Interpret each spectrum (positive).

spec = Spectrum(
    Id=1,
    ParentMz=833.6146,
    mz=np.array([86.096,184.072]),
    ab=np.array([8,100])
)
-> Ion formula probably C48H86N2O7P+. This ion alone may not settle the call. It comes off at 18.0 min. Collision energy 27.5.

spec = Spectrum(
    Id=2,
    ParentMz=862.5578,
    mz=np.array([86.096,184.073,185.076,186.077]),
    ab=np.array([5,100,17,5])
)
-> Ion formula probably C48H81NO10P+. Likely class: Glycerophospholipids. The spectrum may be mixed. It comes off at 18.0 min. Collision energy 27.5.
Structure candidates for C48H80NO10P [M+H]+, most likely first: CCCCCC=CCC=CCC=CC=CC(=O)CCCC(=O)OC(COC(=O)CCCCCCCCc1oc(CCCCC)c(C)c1C)COP(=O)([O-])OCC[N+](C)(C)C 0.04; CCCCCC=CCC=CCC=CC=CC(=O)CCCC(=O)OC(COC(=O)CCCCCCCCCCc1oc(CCC)c(C)c1C)COP(=O)([O-])OCC[N+](C)(C)C 0.04; CCC=CC(O)CC=CC=CCC=CCC=CCCCC(=O)OC(COC(=O)CCCCCCCCc1oc(CCCCC)c(C)c1C)COP(=O)([O-])OCC[N+](C)(C)C 0.03; CCCCCC=CCC=CCC=CC=CC(=O)CCCC(=O)OCC(COP(=O)([O-])OCC[N+](C)(C)C)OC(=O)CCCCCCCCc1oc(CCCCC)c(C)c1C 0.03; none of these 0.86

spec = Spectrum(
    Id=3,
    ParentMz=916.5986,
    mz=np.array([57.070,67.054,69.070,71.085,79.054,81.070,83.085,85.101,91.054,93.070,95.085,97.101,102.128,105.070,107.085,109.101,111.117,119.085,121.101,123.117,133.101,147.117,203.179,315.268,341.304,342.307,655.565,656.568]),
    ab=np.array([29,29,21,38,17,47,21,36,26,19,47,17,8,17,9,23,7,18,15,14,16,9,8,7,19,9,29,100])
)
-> Fragments with one fitting formula: 95.085 C7H11+, 85.101 C6H13+, 81.070 C6H9+, 71.085 C5H11+, 57.070 C4H9+. No confident formula. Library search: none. It comes off at 17.9 min. Collision energy 27.5.

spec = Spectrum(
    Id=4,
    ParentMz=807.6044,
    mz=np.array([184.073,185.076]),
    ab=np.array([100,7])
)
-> Ion formula probably C47H85NO7P+. The spectrum may be mixed. It comes off at 17.9 min. Collision energy 27.5.

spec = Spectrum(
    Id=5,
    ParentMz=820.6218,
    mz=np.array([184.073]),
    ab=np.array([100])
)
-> C48H87NO7P+; most likely C48H86NO7P as [M+H]+. No structure assigned. Likely class: Glycerophospholipids. It comes off at 18.0 min. Collision energy 27.5.

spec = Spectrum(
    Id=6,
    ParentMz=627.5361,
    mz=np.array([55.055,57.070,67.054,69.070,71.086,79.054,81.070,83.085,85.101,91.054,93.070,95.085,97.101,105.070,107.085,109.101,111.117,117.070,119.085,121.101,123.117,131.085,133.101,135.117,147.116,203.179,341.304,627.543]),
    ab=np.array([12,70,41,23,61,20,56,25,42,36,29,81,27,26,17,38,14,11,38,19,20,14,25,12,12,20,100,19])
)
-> Assigned ions: 341.304 C21H41O3+, 95.085 C7H11+, 85.101 C6H13+, 81.070 C6H9+, 71.086 C5H11+, 57.070 C4H9+. Ion formula probably C41H71O4+. It comes off at 17.9 min. Collision energy 27.5.

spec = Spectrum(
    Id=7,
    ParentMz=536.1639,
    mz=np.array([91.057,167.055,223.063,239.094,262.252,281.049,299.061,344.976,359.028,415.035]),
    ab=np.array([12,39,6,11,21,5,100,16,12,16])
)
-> Likely siloxane background ion. It comes off at 18.0 min. Collision energy 27.5.

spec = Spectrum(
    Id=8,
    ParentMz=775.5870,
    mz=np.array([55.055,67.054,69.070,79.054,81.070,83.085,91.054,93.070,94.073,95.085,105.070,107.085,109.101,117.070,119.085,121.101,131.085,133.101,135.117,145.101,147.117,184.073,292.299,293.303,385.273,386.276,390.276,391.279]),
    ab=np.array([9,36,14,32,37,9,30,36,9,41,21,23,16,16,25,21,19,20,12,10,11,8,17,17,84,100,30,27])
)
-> Fragments with one fitting formula: 95.085 C7H11+, 93.070 C7H9+, 81.070 C6H9+, 79.054 C6H7+, 67.054 C5H7+. No confident formula. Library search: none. The spectrum may be mixed. It comes off at 17.9 min. Collision energy 27.5.

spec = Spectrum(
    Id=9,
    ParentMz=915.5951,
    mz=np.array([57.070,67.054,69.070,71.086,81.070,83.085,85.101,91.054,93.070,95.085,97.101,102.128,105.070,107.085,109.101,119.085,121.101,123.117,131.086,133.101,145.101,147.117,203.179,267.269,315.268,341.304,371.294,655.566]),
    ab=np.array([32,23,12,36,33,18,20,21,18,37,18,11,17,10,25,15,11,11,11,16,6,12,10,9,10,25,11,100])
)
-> Tentatively the lipid PI 40:4 (C49H87O13P, [M+H]+). This ion alone may not settle the call. It comes off at 17.9 min. Collision energy 27.5.

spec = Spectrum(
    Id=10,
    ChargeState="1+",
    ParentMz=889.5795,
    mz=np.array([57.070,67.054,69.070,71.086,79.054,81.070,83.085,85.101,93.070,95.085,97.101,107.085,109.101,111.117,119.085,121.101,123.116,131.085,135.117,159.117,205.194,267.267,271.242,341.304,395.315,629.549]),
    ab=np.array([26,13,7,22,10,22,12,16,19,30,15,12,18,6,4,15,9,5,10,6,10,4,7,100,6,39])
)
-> Main product ions: 629.549 C41H73O4+, 341.304 C21H41O3+. Tentatively the lipid PI 38:3 (C47H85O13P, [M+H]+). It comes off at 18.0 min. Collision energy 27.5.

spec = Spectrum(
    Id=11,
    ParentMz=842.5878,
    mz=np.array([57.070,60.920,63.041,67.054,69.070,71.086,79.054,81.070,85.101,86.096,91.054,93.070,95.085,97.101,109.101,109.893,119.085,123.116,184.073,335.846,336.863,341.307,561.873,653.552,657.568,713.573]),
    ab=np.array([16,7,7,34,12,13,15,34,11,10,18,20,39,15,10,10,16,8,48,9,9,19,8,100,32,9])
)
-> Peaks explained: 95.085 C7H11+, 81.070 C6H9+. Ion formula probably C46H85NO10P+. It comes off at 18.0 min. Collision energy 27.5.

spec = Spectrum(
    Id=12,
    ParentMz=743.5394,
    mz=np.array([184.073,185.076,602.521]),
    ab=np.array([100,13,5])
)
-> Ion formula probably C41H77NO8P+. Likely class: Glycerophospholipids. What was isolated is the M+1 isotope of that ion. The spectrum may be mixed. It comes off at 18.0 min. Collision energy 27.5.

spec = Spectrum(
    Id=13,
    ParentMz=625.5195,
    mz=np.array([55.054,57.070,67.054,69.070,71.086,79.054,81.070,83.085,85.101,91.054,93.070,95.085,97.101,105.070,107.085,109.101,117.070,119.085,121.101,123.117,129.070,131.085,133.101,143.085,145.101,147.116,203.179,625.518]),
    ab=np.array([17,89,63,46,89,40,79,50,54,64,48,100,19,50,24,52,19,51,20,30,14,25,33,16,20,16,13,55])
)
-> C41H69O4+; most likely C41H70O5 as [M+H-H2O]+. No structure assigned. Likely class: Glycerolipids. It comes off at 18.0 min. Collision energy 27.5.

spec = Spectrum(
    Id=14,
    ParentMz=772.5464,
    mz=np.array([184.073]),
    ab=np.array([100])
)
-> Likely the lipid PC 34:3;O (C42H78NO9P, [M+H]+). The spectrum may be mixed. It comes off at 17.9 min. Collision energy 27.5.

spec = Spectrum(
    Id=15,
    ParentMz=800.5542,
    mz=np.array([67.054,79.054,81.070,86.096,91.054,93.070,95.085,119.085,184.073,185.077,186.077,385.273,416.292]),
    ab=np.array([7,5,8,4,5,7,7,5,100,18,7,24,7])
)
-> Fragments with one fitting formula: 95.085 C7H11+, 93.070 C7H9+, 81.070 C6H9+, 79.054 C6H7+, 67.054 C5H7+. No confident formula. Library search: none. It comes off at 18.0 min. Collision energy 27.5.

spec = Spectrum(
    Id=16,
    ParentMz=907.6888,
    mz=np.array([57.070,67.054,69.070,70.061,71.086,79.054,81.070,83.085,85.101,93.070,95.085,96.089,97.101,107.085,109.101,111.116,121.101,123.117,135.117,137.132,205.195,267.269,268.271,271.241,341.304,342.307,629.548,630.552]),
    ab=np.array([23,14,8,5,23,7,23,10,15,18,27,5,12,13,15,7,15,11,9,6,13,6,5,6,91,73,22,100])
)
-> Fragments with one fitting formula: 95.085 C7H11+, 93.070 C7H9+, 81.070 C6H9+, 71.086 C5H11+, 57.070 C4H9+. No confident formula. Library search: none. The spectrum may be mixed. It comes off at 18.0 min. Collision energy 27.5.

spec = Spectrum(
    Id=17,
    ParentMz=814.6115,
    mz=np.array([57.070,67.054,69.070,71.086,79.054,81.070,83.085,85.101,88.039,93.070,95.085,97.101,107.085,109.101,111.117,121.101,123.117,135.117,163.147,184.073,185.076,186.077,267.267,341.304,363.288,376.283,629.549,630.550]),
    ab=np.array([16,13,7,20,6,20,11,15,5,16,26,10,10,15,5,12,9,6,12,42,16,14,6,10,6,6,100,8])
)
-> Fragments with one fitting formula: 95.085 C7H11+, 93.070 C7H9+, 81.070 C6H9+, 71.086 C5H11+, 57.070 C4H9+. No confident formula. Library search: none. The spectrum may be mixed. It comes off at 17.9 min. Collision energy 27.5.

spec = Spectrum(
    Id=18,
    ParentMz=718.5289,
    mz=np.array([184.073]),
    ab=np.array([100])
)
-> Likely the lipid PE 34:2 (C39H74NO8P, [M+H]+). What was isolated is the M+2 isotope of that ion. The spectrum may be mixed. It comes off at 17.9 min. Collision energy 27.5.

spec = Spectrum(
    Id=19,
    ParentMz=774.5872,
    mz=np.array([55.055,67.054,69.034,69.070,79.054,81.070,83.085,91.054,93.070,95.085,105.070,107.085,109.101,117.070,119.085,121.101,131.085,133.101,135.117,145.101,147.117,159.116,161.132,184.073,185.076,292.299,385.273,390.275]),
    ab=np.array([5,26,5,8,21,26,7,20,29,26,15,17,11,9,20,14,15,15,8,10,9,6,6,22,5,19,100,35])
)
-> Fragments with one fitting formula: 95.085 C7H11+, 93.070 C7H9+, 81.070 C6H9+, 79.054 C6H7+, 67.054 C5H7+. No confident formula. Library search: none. The spectrum may be mixed. It comes off at 18.0 min. Collision energy 27.5.

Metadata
Mass spectrometer: Thermo Q Exactive Orbitrap
Sample metadata: run type: pooled QC; method: positive mode; treatment: Control Diet; chromatography: Reversed phase; Imtakt Cadenza CD-C18 (150 x 2.1mm, 3um); material: Heart
Project: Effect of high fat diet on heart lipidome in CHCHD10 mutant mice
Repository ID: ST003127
